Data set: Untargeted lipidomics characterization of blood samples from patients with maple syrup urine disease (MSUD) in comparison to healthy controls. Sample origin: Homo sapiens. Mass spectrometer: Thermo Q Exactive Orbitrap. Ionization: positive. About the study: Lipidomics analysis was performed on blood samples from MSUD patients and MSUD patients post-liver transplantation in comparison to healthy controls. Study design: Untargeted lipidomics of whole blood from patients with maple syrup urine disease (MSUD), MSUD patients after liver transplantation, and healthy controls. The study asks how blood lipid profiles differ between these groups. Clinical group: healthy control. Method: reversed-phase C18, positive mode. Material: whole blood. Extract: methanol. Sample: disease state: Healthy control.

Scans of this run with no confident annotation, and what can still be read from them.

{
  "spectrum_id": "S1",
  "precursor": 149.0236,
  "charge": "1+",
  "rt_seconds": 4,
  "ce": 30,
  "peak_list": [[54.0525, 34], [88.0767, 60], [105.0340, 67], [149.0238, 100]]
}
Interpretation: Ion formula probably C8H5O3+. A better scan would help confirm this. The spectrum may be mixed.

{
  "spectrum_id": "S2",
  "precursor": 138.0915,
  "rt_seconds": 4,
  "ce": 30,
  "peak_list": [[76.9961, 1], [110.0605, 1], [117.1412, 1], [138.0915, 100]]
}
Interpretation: C8H12NO+; most likely C8H11NO as [M+H]+. No structure assigned.

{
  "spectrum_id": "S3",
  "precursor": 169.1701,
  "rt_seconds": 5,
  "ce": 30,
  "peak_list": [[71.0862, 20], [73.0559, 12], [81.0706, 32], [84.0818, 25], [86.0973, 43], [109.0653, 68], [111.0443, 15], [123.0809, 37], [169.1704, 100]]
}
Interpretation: Ion formula probably C10H21N2+. The call may need more than this one scan. The spectrum may be mixed.

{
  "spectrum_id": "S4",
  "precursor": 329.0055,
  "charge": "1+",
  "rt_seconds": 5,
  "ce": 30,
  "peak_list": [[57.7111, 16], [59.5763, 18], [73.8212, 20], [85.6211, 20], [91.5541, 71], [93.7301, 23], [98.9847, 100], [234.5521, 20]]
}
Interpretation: Ion formula probably C9H19Cl3O4P+. What was isolated is the M+2 isotope of that ion.

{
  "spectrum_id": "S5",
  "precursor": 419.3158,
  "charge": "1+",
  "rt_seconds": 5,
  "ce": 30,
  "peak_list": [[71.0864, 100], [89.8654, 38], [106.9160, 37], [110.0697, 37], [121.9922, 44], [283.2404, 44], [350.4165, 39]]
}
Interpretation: Ion formula probably C26H43O4+. Some main peaks are unassigned, so the spectrum may be mixed.

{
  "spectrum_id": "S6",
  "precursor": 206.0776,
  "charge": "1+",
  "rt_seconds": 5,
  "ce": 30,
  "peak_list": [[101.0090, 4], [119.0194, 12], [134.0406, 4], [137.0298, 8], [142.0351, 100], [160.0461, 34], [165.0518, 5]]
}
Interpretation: Reads as magnesium adduct ion (MgC8H12N3O2+). (p = 0.63)

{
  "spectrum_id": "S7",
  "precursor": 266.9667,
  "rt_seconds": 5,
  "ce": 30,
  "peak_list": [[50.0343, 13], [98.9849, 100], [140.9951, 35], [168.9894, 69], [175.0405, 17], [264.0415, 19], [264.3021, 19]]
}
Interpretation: Ion formula probably C3H9O10P2+. A better scan would help confirm this. The spectrum may be mixed.

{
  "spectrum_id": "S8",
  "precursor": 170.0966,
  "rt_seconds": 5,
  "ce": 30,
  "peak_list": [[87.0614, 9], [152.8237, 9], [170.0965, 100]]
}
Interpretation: Ion formula probably C12H12N+. A better scan would help confirm this. The spectrum may be mixed.
